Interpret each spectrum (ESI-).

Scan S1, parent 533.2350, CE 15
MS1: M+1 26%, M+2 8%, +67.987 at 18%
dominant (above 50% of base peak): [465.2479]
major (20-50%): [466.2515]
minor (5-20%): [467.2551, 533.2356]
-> [M-H+HCOONa]- of C25H38O8; a weak lead is Androsterone glucuronide, CC12CCC3C(CCC4CC(OC5OC(C(=O)O)C(O)C(O)C5O)CCC43C)C1CCC2=O or something close to it. Class: Steroids and steroid derivatives. Another ion of the same compound would help confirm this. It comes off at 7.2 min.

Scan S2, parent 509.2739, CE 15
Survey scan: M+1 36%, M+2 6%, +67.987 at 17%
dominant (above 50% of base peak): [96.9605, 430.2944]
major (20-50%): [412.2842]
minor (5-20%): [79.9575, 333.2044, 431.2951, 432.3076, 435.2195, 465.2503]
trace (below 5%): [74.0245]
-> Tentative composition C27H41O9-. A better scan would help confirm this. Much of the strong signal is not assigned to this ion. It comes off at 7.3 min.

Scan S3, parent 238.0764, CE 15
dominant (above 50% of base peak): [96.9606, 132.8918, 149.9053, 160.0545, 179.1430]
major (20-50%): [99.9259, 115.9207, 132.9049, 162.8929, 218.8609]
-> Reads as multiply charged ion. Another ion of the same compound would help confirm this. It comes off at 7.3 min.

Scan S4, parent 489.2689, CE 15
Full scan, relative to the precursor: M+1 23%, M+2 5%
dominant (above 50% of base peak): [489.2683 [C24H41O10- precursor]]
major (20-50%): [313.2367 [C18H33O4-], 446.2903]
minor (5-20%): [113.0241 [C5H5O3-], 201.1126 [C10H17O4-], 295.2263 [C18H31O3-], 314.2368]
trace (below 5%): [85.0297 [C4H5O2-], 171.1045, 277.2164 [C18H29O2-]]
-> Likely formula C24H42O10 ([M-H]-, ion C24H41O10-). A better scan would help confirm this. It comes off at 7.3 min.
Candidates for C24H42O10 [M-H]-, with the chance of each: 9-Hydroxy-10-O-glucuronoside-12Z-octadecenoate, CCCCCC=CCC(OC1OC(C(=O)O)C(O)C(O)C1O)C(O)CCCCCCCC(=O)O (7%); 10-Hydroxy-octadec-12Z-enoate-9-glucuronide, CCCCCC=CCC(O)C(CCCCCCCC(=O)O)OC1OC(C(=O)O)C(O)C(O)C1O (7%); 12-Hydroxy-13-O-glucuronoside-octadec-9Z-enoate, CCCCCC(O)C(CC=CCCCCCCCC(=O)O)OC1OC(C(=O)O)C(O)C(O)C1O (4%); other (82%)

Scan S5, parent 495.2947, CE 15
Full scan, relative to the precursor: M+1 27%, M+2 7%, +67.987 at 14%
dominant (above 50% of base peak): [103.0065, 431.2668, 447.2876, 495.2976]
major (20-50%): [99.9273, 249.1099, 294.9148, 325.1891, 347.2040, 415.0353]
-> Tentative composition C27H43O8-. A better scan would help confirm this. Much of the strong signal is not assigned to this ion. It comes off at 7.4 min.

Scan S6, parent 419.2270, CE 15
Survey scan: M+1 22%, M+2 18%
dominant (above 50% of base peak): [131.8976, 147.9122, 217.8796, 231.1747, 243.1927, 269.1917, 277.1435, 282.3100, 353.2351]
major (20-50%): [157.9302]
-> Composition C20H35O9-; not identified further. A better scan would help confirm this. Much of the strong signal is not assigned to this ion. It comes off at 7.4 min.

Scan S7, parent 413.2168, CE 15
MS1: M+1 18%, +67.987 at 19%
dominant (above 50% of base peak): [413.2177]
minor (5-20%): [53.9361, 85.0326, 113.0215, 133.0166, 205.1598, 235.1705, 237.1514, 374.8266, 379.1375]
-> Tentative composition C21H33O8-. A better scan would help confirm this. It comes off at 7.4 min.

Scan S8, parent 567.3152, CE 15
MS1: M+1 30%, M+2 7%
dominant (above 50% of base peak): [567.3149 [C30H47O10- precursor]]
minor (5-20%): [391.2838 [C24H39O4-], 505.3154 [C29H45O7-]]
trace (below 5%): [85.0286 [C4H5O2-], 113.0247 [C5H5O3-], 345.2799 [C23H37O2-], 392.2893, 403.2826 [C25H39O4-], 433.2924, 549.3062 [C30H45O9-]]
-> Tentative composition C30H47O10-. It comes off at 7.4 min.

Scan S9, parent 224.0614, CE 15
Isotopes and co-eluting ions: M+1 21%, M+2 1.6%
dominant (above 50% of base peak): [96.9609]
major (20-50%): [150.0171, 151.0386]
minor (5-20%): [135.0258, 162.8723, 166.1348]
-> Reads as multiply charged ion. Another ion of the same compound would help confirm this. It comes off at 7.4 min.

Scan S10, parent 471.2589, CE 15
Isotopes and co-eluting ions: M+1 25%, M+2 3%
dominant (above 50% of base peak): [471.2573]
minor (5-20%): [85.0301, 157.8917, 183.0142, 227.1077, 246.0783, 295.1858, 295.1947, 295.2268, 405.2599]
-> Composition C24H39O9-; not identified further. Another ion of the same compound would help confirm this. It comes off at 7.5 min.

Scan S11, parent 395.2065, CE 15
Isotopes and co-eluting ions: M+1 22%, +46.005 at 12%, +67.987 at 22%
dominant (above 50% of base peak): [395.2057 [C21H31O7- precursor]]
major (20-50%): [113.0249 [C5H5O3-]]
minor (5-20%): [85.0288 [C4H5O2-]]
trace (below 5%): [71.0154, 75.0091 [C2H3O3-], 83.0521, 85.0317, 149.0967 [C10H13O-], 157.0135 [C6H5O5-], 173.0598 [C11H9O2-]]
-> Tentative composition C21H31O7-. It comes off at 7.5 min.

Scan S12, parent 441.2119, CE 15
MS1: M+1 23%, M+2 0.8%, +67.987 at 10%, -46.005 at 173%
dominant (above 50% of base peak): [441.2136 [C22H33O9- precursor]]
major (20-50%): [113.0240 [C5H5O3-], 395.2077 [C21H31O7-]]
minor (5-20%): [99.0449 [C5H7O2-], 165.1283 [C11H17O-], 197.1552 [C12H21O2-], 209.2074, 251.1496 [C11H23O6-], 265.1806 [C16H25O3-], 323.1858 [C18H27O5-]]
-> Tentative composition C22H33O9-. It comes off at 7.5 min.

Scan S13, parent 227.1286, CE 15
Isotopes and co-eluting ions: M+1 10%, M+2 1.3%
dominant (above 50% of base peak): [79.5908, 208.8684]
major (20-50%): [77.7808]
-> Tentative composition C12H19O4-. A better scan would help confirm this. Much of the strong signal is not assigned to this ion. It comes off at 7.6 min.

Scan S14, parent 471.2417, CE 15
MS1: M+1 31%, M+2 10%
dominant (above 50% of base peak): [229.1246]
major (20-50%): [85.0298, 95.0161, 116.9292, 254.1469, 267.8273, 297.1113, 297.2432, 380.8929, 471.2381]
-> Tentative composition C24H39O7S-. A better scan would help confirm this. It comes off at 7.6 min.

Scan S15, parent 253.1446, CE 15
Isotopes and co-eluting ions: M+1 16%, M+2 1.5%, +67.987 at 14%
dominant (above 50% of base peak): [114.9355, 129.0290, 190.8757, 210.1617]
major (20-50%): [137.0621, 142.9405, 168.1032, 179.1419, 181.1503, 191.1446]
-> Composition C14H21O4-; not identified further. A better scan would help confirm this. Much of the strong signal is not assigned to this ion. It comes off at 7.7 min.

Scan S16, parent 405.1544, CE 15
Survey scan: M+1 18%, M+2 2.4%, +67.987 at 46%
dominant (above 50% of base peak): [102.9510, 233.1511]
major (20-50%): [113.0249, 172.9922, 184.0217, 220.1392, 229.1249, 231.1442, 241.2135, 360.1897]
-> Mass differences fit C6H8O6 to 229.1249. Formula: undetermined. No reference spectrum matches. It comes off at 7.7 min.

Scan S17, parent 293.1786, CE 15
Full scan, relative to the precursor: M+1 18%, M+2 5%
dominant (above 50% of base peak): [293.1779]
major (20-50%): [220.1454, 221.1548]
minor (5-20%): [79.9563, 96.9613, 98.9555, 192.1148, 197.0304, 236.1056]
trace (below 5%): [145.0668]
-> Likely formula C14H30O4S ([M-H]-, ion C14H29O4S-). It comes off at 7.7 min.

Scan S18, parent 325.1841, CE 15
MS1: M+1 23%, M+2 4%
dominant (above 50% of base peak): [183.0121 [C8H7O3S-], 325.1832 [C18H29O3S- precursor]]
minor (5-20%): [184.0134, 184.0193]
trace (below 5%): [119.0481, 119.0519, 170.0031, 197.0263 [C9H9O3S-]]
-> [M-H]- of C18H30O3S; a weak lead is 4-dodecan-6-ylbenzenesulfonic acid, CCCCCCC(CCCCC)c1ccc(S(=O)(=O)O)cc1 or something close to it. Class: Benzene and substituted derivatives. It comes off at 7.7 min.
Candidates for C18H30O3S [M-H]-, with the chance of each: 4-dodecan-3-ylbenzenesulfonic acid, CCCCCCCCCC(CC)c1ccc(S(=O)(=O)O)cc1 (30%); 4-dodecan-2-ylbenzenesulfonic acid, CCCCCCCCCCC(C)c1ccc(S(=O)(=O)O)cc1 (9%); 4-dodecan-6-ylbenzenesulfonic acid, CCCCCCC(CCCCC)c1ccc(S(=O)(=O)O)cc1 (3%); 4-(4,6,8-trimethylnonan-3-yl)benzenesulfonic acid, CCC(c1ccc(S(=O)(=O)O)cc1)C(C)CC(C)CC(C)C (3%); other (55%)

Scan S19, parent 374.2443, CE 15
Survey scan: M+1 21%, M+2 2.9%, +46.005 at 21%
dominant (above 50% of base peak): [374.2442 [C21H32N3O3- precursor]]
minor (5-20%): [232.1088 [C12H14N3O2-]]
trace (below 5%): [189.1040 [C11H13N2O-], 208.2318, 260.1046 [C13H14N3O3-], 289.1792, 290.1815, 290.1886 [C16H24N3O2-], 291.1868 [C20H23N2-], 316.1662 [C17H22N3O3-]]
-> Tentatively CC(C)(C)C(=O)Nc1cc(NC(=O)C(C)(C)C)cc(NC(=O)C(C)(C)C)c1 (C21H33N3O3, [M-H]-). Class: Benzene and substituted derivatives. A better scan would help confirm this. It comes off at 7.8 min.
Candidates for C21H33N3O3 [M-H]-, with the chance of each: CC(C)(C)C(=O)Nc1cc(NC(=O)C(C)(C)C)cc(NC(=O)C(C)(C)C)c1 (59%); CC(C)(C)C(=O)Nc1ccc(NC(=O)C(C)(C)C)c(NC(=O)C(C)(C)C)c1 (3%); other (38%)

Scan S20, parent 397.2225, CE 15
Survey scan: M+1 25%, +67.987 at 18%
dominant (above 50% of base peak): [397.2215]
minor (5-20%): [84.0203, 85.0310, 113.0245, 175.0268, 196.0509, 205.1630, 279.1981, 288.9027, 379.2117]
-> Tentative composition C21H33O7-. It comes off at 7.9 min.

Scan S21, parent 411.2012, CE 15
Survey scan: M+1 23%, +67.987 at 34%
dominant (above 50% of base peak): [235.1697 [C15H23O2-]]
major (20-50%): [85.0300 [C4H5O2-], 138.9099, 236.1745]
minor (5-20%): [83.9311, 101.0243 [C4H5O3-], 113.0245 [C5H5O3-], 206.9039, 283.1879, 287.1647 [C18H23O3-]]
-> Likely formula C21H32O8 ([M-H]-, ion C21H31O8-). It comes off at 8.0 min.
Candidates for C21H32O8 [M-H]-, with the chance of each: O=C(O)C1OC(Oc2ccc(CCCCCCCCCO)cc2)C(O)C(O)C1O (6%); CC(O)CCCCCCCc1ccc(OC2OC(C(=O)O)C(O)C(O)C2O)cc1 (4%); other (90%)

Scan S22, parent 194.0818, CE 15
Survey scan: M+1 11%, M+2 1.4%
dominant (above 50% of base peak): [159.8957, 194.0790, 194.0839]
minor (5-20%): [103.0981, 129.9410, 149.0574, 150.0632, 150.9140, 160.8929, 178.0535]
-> Composition C10H12NO3-; not identified further. A better scan would help confirm this. It comes off at 8.0 min.

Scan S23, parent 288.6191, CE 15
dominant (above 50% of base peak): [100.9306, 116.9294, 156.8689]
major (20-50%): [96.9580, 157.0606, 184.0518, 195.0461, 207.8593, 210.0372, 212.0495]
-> Reads as multiply charged ion. Another ion of the same compound would help confirm this. The spectrum may be mixed. It comes off at 8.1 min.

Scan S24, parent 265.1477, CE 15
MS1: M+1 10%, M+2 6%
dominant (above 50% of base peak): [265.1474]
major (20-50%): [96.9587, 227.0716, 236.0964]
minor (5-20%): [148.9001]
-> Tentative composition C12H25O4S-. A better scan would help confirm this. It comes off at 8.1 min.

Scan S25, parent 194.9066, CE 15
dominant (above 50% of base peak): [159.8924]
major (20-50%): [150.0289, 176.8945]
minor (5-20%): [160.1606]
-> Reads as inorganic or metal-containing ion. A better scan would help confirm this. The spectrum may be mixed. It comes off at 8.1 min.

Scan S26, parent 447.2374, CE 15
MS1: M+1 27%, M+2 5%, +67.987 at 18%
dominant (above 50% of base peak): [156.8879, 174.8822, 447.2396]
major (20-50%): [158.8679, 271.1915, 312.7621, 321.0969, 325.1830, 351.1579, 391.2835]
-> Tentative composition C25H35O7-. A better scan would help confirm this. Much of the strong signal is not assigned to this ion. It comes off at 8.2 min.

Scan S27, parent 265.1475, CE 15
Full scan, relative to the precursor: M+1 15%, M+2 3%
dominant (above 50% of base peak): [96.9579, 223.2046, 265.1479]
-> Composition C12H25O4S-; not identified further. A better scan would help confirm this. Much of the strong signal is not assigned to this ion. It comes off at 8.2 min.

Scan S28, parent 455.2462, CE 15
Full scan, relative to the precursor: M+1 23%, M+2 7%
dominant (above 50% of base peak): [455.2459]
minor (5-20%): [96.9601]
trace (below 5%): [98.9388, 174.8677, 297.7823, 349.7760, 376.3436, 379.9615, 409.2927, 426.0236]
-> Tentative composition C24H39O6S-. It comes off at 8.3 min.

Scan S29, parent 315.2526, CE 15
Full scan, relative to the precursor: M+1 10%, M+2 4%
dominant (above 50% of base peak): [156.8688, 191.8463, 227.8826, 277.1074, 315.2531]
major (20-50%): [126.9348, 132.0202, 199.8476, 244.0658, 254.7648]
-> Composition C18H35O4-; not identified further. A better scan would help confirm this. Much of the strong signal is not assigned to this ion. It comes off at 8.3 min.

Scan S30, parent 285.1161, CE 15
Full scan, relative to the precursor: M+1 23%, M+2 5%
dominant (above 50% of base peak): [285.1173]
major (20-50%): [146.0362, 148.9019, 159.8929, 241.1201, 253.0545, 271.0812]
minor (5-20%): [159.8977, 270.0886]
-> Composition C14H21O4S-; not identified further. A better scan would help confirm this. Much of the strong signal is not assigned to this ion. It comes off at 8.4 min.

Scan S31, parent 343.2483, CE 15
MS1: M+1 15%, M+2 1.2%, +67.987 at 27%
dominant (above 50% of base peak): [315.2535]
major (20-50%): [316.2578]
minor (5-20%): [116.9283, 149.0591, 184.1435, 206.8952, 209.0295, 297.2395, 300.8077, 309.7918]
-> Tentative composition C19H35O5-. Much of the strong signal is not assigned to this ion. It comes off at 8.4 min.

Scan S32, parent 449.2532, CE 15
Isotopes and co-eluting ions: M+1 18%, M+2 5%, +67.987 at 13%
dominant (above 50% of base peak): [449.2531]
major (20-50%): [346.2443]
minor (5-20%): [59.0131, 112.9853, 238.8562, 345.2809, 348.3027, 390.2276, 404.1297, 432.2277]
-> Tentative composition C25H37O7-. A better scan would help confirm this. It comes off at 8.4 min.

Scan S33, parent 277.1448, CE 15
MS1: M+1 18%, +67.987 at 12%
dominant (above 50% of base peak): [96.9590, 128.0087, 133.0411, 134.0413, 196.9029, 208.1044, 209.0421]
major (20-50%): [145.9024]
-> Tentative composition C16H21O4-. A better scan would help confirm this. Much of the strong signal is not assigned to this ion. It comes off at 8.5 min.

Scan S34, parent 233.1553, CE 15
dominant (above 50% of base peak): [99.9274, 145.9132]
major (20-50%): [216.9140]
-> Tentative composition C15H21O2-. A better scan would help confirm this. Much of the strong signal is not assigned to this ion. The spectrum may be mixed. It comes off at 8.7 min.

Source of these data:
Mass spectrometer: Waters SYNAPT G2-S
